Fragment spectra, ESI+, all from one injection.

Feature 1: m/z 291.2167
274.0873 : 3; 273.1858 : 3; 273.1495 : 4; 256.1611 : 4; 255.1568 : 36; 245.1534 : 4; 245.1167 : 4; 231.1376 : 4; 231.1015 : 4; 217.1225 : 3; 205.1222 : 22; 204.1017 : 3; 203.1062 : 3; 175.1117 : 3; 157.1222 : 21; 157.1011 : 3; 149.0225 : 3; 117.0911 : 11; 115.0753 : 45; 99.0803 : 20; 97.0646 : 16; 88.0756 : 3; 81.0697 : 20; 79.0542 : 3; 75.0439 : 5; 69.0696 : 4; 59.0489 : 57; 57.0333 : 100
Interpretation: [M+H]+ of C15H30O5; a weak lead is C=CCOCC(C)OCC(C)OCC(C)OCC(C)O or something close to it. Confidence 0.51. Observed at 11.6 min.
Candidates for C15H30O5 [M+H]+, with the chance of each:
  C=CCOCC(C)OCC(C)OCC(C)OCC(C)O, p=40%
  2-[2-[2-(2-prop-2-enoxypropoxy)propoxy]propoxy]propan-1-ol, C=CCOC(C)COC(C)COC(C)COC(C)CO, p=18%
  none of these, p=42%
Assigned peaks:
  57.0333 C3H5O+
  59.0489 C3H7O+
  69.0696 C5H9+
  75.0439 C3H7O2+
  81.0697 C6H9+
  97.0646 C6H9O+
  99.0803 C6H11O+
  115.0753 C6H11O2+
  117.0911 C6H13O2+
  157.1222 C9H17O2+

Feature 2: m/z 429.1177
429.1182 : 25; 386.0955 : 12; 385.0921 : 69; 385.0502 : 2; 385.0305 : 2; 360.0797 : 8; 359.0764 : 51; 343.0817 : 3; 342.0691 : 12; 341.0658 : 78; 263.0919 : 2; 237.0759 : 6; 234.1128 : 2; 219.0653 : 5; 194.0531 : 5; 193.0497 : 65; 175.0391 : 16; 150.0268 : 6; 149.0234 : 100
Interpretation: Likely formula C22H20O9 ([M+H]+, ion C22H21O9+). Confidence 0.85. Observed at 11.7 min.
Candidates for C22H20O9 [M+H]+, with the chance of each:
  O=C1OCCOCCOC(=O)c2cccc(c2)C(=O)OCCOC(=O)c2cccc1c2, p=27%
  O=C1OCCOCCOC(=O)c2ccc(cc2)C(=O)OCCOC(=O)c2ccc1cc2, p=27%
  none of these, p=46%
Assigned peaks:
  149.0234 C8H5O3+
  175.0391 C10H7O3+
  193.0497 C10H9O4+
  219.0653 C12H11O4+
  237.0759 C12H13O5+
  341.0658 C18H13O7+ (C4H8O2 lost)
  359.0764 C18H15O8+ (C4H6O lost)
  385.0921 C20H17O8+ (C2H4O lost)
  429.1182 precursor

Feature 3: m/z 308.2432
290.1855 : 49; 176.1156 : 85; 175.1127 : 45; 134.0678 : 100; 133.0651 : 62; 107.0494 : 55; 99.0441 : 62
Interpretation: Tentative composition C15H34NO5+. Another ion of the same compound would help confirm this. Observed at 11.7 min.

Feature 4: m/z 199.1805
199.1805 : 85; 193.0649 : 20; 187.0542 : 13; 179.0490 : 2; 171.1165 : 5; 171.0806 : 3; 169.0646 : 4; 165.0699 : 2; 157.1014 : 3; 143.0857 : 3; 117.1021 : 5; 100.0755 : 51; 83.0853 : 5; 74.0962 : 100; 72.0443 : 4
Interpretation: Likely formula C11H22N2O ([M+H]+, ion C11H23N2O+). A better scan would help confirm this. Confidence 0.91. Observed at 11.7 min.
Candidates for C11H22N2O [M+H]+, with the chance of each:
  3-cyclohexyl-1,1-diethylurea, CCN(CC)C(=O)NC1CCCCC1, p=41%
  none of these, p=59%
Assigned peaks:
  72.0443 C3H6NO+
  74.0962 C4H12N+
  83.0853 C6H11+
  100.0755 C5H10NO+ (C6H13N lost)
  117.1021 C5H13N2O+ (C6H10 lost)
  199.1805 precursor

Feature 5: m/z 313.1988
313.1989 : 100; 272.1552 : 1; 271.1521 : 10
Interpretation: Likely formula C15H30O5 ([M+Na]+, ion C15H30NaO5+). Another ion of the same compound would help confirm this. Confidence 0.92. Observed at 11.7 min.
Assigned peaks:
  271.1521 C12H24NaO5+ (C3H6 lost)
  313.1989 precursor

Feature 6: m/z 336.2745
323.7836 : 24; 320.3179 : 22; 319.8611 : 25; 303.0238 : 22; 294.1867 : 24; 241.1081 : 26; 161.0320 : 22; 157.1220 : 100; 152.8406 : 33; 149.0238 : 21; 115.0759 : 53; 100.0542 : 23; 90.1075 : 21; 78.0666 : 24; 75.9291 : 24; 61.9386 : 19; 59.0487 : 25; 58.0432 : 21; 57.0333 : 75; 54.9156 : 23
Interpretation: The ion is C17H38NO5+. A better scan would help confirm this. Observed at 11.8 min.

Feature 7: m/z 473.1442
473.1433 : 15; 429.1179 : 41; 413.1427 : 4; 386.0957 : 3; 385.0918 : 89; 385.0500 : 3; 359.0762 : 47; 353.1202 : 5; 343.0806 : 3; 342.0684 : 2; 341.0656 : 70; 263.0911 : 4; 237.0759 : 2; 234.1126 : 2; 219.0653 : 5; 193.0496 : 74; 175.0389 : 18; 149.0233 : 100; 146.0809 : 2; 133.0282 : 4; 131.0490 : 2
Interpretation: [M+H]+ of C24H24O10; a weak lead is O=C1OCCOCCOC(=O)c2cccc(c2)C(=O)OCCOCCOC(=O)c2cccc1c2 or something close to it. Confidence 0.52. Observed at 11.8 min.
Candidates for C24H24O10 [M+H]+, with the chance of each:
  O=C1OCCOCCOC(=O)c2ccc(cc2)C(=O)OCCOCCOC(=O)c2ccc1cc2, p=30%
  O=C1OCCOCCOC(=O)c2cccc(c2)C(=O)OCCOCCOC(=O)c2cccc1c2, p=10%
  O=C1OCCOCCOC(=O)c2ccccc2C(=O)OCCOCCOC(=O)c2ccccc21, p=5%
  none of these, p=55%
Assigned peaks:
  133.0282 C8H5O2+
  149.0233 C8H5O3+
  175.0389 C10H7O3+
  193.0496 C10H9O4+
  219.0653 C12H11O4+
  263.0911 C14H15O5+
  341.0656 C18H13O7+
  359.0762 C18H15O8+
  385.0918 C20H17O8+ (C4H8O2 lost)
  429.1179 C22H21O9+ (C2H4O lost)
  473.1433 precursor

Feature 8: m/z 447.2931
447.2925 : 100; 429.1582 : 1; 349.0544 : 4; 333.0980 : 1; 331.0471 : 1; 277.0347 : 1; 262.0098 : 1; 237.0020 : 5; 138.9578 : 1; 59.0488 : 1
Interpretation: The ion is C21H44NaO8+. Another ion of the same compound would help confirm this. Observed at 11.9 min.

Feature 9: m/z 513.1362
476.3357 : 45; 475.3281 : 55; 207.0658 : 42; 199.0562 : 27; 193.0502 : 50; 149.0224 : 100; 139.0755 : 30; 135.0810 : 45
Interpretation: Tentative composition C24H26NaO11+. A better scan would help confirm this. Confidence 0.79. Observed at 11.9 min.
Assigned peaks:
  135.0810 C9H11O+
  139.0755 C8H11O2+
  149.0224 C8H5O3+
  193.0502 C10H9O4+
  207.0658 C11H11O4+

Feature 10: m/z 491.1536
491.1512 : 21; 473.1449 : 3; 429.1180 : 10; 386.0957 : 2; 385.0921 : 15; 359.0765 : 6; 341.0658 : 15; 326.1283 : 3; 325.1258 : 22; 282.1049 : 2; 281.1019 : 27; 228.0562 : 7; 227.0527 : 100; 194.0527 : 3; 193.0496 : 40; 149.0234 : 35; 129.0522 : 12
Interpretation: The ion is C24H27O11+. A better scan would help confirm this. Observed at 11.9 min.

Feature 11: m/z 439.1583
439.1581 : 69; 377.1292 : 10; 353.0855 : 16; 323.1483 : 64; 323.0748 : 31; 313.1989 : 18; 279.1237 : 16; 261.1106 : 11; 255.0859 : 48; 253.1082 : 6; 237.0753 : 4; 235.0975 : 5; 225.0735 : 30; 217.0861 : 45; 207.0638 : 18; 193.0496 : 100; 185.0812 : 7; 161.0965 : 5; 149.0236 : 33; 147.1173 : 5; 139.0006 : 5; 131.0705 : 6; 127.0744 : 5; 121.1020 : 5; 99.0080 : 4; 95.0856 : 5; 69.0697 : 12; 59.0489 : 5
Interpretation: Tentative composition C21H27O10+. A better scan would help confirm this. Confidence 0.79. Observed at 12.1 min.
Assigned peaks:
  59.0489 C3H7O+
  69.0697 C5H9+
  95.0856 C7H11+
  99.0080 C4H3O3+
  121.1020 C9H13+
  127.0744 C7H11O2+
  131.0705 C6H11O3+
  147.1173 C11H15+
  149.0236 C8H5O3+
  161.0965 C11H13O+
  185.0812 C9H13O4+
  193.0496 C10H9O4+
  217.0861 C13H13O3+
  237.0753 C12H13O5+
  255.0859 C12H15O6+
  323.1483 C17H23O6+
  439.1581 precursor

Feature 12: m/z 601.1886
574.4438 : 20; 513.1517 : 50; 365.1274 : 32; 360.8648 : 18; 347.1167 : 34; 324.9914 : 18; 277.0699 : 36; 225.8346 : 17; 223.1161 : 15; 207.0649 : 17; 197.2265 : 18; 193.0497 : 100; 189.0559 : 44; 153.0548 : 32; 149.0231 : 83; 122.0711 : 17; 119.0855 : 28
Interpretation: Tentative composition C28H34NaO13+. A better scan would help confirm this. Confidence 0.82. Observed at 12.1 min.
Assigned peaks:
  119.0855 C9H11+
  149.0231 C8H5O3+
  153.0548 C8H9O3+
  193.0497 C10H9O4+
  207.0649 C11H11O4+
  277.0699 C14H13O6+

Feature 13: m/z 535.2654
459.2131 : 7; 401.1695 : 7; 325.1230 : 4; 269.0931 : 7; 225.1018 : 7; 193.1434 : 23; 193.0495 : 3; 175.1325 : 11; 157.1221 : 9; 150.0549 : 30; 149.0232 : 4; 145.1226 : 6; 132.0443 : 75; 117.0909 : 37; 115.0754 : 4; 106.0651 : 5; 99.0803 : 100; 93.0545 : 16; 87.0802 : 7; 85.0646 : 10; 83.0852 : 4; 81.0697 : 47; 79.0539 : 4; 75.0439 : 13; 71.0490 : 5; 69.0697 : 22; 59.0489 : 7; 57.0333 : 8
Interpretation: Likely formula C27H38N2O9 ([M+H]+, ion C27H39N2O9+). Confidence 0.75. Observed at 12.1 min.
Assigned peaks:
  57.0333 C3H5O+
  59.0489 C3H7O+
  69.0697 C5H9+
  71.0490 C4H7O+
  75.0439 C3H7O2+
  81.0697 C6H9+
  83.0852 C6H11+
  85.0646 C5H9O+
  87.0802 C5H11O+
  93.0545 C3H9O3+
  99.0803 C6H11O+
  106.0651 C7H8N+
  117.0909 C6H13O2+
  132.0443 C8H6NO+
  145.1226 C8H17O2+
  150.0549 C8H8NO2+
  157.1221 C9H17O2+
  175.1325 C9H19O3+
  193.1434 C9H21O4+
  225.1018 C14H13N2O+
  401.1695 C21H25N2O6+
  459.2131 C24H31N2O7+ (C3H8O2 lost)

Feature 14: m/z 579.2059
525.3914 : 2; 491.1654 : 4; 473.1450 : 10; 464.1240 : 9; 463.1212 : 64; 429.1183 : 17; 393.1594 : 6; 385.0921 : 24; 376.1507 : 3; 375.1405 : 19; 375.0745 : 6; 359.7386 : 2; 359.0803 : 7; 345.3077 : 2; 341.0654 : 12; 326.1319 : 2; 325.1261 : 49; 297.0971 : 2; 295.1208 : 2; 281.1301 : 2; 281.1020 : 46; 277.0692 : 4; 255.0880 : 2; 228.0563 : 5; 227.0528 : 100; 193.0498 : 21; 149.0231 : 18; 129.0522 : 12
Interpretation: Likely formula C26H36O13 ([M+Na]+, ion C26H36NaO13+). A better scan would help confirm this. Confidence 0.80. Observed at 12.1 min.
Assigned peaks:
  129.0522 C4H10NaO3+
  149.0231 C8H5O3+
  193.0498 C10H9O4+
  227.0528 C8H12NaO6+
  277.0692 C12H14NaO6+
  281.1020 C14H17O6+
  325.1261 C14H22NaO7+
  359.0803 C9H20NaO13+
  375.1405 C18H24NaO7+
  393.1594 C13H29O13+
  463.1212 C20H24NaO11+
  473.1450 C24H25O10+

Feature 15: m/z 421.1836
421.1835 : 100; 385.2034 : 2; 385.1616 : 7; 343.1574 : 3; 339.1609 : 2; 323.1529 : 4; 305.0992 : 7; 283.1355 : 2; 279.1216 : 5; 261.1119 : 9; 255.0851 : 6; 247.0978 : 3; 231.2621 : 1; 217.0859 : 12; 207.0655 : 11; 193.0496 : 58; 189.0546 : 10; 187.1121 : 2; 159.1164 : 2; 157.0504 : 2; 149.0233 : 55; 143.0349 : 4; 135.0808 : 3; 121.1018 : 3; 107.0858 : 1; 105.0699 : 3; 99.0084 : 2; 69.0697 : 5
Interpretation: Likely formula C20H30O8 ([M+Na]+, ion C20H30NaO8+). Confidence 0.79. Observed at 12.2 min.
Candidates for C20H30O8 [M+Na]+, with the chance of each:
  bis[2-(2-ethoxyethoxy)ethyl] benzene-1,2-dicarboxylate, CCOCCOCCOC(=O)c1ccccc1C(=O)OCCOCCOCC, p=16%
  bis[2-(2-ethoxyethoxy)ethyl] benzene-1,3-dicarboxylate, CCOCCOCCOC(=O)c1cccc(C(=O)OCCOCCOCC)c1, p=9%
  bis[2-(2-ethoxyethoxy)ethyl] benzene-1,4-dicarboxylate, CCOCCOCCOC(=O)c1ccc(C(=O)OCCOCCOCC)cc1, p=8%
  bis[1-(1-ethoxyethoxy)ethyl] benzene-1,4-dicarboxylate, CCOC(C)OC(C)OC(=O)c1ccc(C(=O)OC(C)OC(C)OCC)cc1, p=5%
  bis[2,2-bis(hydroxymethyl)butyl] benzene-1,4-dicarboxylate, CCC(CO)(CO)COC(=O)c1ccc(C(=O)OCC(CC)(CO)CO)cc1, p=4%
  none of these, p=58%
Assigned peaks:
  69.0697 C5H9+
  99.0084 C4H3O3+
  105.0699 C8H9+
  121.1018 C9H13+
  135.0808 C9H11O+
  149.0233 C8H5O3+
  157.0504 C7H9O4+
  189.0546 C11H9O3+
  193.0496 C10H9O4+
  207.0655 C11H11O4+
  217.0859 C13H13O3+
  261.1119 C15H17O4+
  305.0992 C14H18NaO6+
  421.1835 precursor

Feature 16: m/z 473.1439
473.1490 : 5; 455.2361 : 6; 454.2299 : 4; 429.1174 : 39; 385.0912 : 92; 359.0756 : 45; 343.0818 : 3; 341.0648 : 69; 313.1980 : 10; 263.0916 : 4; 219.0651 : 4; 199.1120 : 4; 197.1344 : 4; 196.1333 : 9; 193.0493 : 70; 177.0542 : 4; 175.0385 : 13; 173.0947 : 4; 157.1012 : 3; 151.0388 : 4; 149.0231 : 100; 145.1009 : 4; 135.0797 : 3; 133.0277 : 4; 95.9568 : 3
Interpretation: [M+H]+ of C24H24O10; a weak lead is O=C1OCCOCCOC(=O)c2cccc(c2)C(=O)OCCOCCOC(=O)c2cccc1c2 or something close to it. Class: Carboxylic acids and derivatives. Confidence 0.52. Observed at 12.2 min.
Candidates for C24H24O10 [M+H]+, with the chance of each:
  O=C1OCCOCCOC(=O)c2ccc(cc2)C(=O)OCCOCCOC(=O)c2ccc1cc2, p=30%
  O=C1OCCOCCOC(=O)c2cccc(c2)C(=O)OCCOCCOC(=O)c2cccc1c2, p=10%
  O=C1OCCOCCOC(=O)c2ccccc2C(=O)OCCOCCOC(=O)c2ccccc21, p=5%
  none of these, p=55%
Assigned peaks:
  149.0231 C8H5O3+
  151.0388 C8H7O3+
  175.0385 C10H7O3+
  193.0493 C10H9O4+
  219.0651 C12H11O4+
  263.0916 C14H15O5+
  341.0648 C18H13O7+
  359.0756 C18H15O8+
  385.0912 C20H17O8+ (C4H8O2 lost)
  429.1174 C22H21O9+ (C2H4O lost)
  473.1490 precursor

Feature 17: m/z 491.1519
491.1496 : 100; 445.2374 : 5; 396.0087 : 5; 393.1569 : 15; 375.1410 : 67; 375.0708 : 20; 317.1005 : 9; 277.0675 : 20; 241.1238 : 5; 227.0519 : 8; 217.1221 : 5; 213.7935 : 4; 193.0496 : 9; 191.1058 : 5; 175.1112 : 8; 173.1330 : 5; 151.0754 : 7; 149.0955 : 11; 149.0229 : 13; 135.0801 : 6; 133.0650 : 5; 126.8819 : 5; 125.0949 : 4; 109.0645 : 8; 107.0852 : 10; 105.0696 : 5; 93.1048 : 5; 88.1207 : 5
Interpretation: Tentative composition C22H28NaO11+. A better scan would help confirm this. Confidence 0.72. Observed at 12.2 min.
Assigned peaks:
  105.0696 C8H9+
  107.0852 C8H11+
  109.0645 C7H9O+
  133.0650 C9H9O+
  135.0801 C9H11O+
  149.0229 C8H5O3+
  149.0955 C10H13O+
  151.0754 C9H11O2+
  173.1330 C13H17+
  175.1112 C12H15O+
  191.1058 C12H15O2+
  193.0496 C10H9O4+
  217.1221 C14H17O2+
  227.0519 C8H12NaO6+
  277.0675 C12H14NaO6+
  317.1005 C15H18NaO6+
  375.1410 C18H24NaO7+
  491.1496 precursor

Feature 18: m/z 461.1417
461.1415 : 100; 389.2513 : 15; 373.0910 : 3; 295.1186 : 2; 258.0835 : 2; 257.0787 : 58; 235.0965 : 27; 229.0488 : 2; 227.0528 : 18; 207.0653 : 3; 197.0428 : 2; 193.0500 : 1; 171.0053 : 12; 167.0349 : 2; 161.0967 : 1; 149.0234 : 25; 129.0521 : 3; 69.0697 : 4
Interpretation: Likely formula C21H26O10 ([M+Na]+, ion C21H26NaO10+). Confidence 0.86. Observed at 12.3 min.
Assigned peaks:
  69.0697 C5H9+
  129.0521 C4H10NaO3+
  149.0234 C8H5O3+
  207.0653 C11H11O4+
  227.0528 C8H12NaO6+
  235.0965 C13H15O4+
  257.0787 C13H14NaO4+
  373.0910 C19H17O8+ (C2H9NaO2 lost)
  461.1415 precursor

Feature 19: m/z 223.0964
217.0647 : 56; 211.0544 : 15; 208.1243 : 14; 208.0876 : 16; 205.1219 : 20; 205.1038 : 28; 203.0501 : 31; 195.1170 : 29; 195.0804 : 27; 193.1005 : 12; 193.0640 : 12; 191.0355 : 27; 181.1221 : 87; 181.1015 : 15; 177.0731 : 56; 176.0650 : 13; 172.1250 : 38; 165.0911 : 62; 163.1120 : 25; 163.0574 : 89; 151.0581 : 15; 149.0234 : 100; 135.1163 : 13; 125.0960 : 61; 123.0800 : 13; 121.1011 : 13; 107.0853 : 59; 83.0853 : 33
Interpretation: Likely formula C12H14O4 ([M+H]+, ion C12H15O4+). Observed at 12.4 min.

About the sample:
Source given for the study: environmental samples
MS platform: Q Exactive
Preparation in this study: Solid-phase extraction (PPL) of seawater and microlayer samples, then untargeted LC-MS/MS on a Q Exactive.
This injection: material: total organic matter; setting: seaspray mesocosm; extract: solid-phase extraction (PPL)
Data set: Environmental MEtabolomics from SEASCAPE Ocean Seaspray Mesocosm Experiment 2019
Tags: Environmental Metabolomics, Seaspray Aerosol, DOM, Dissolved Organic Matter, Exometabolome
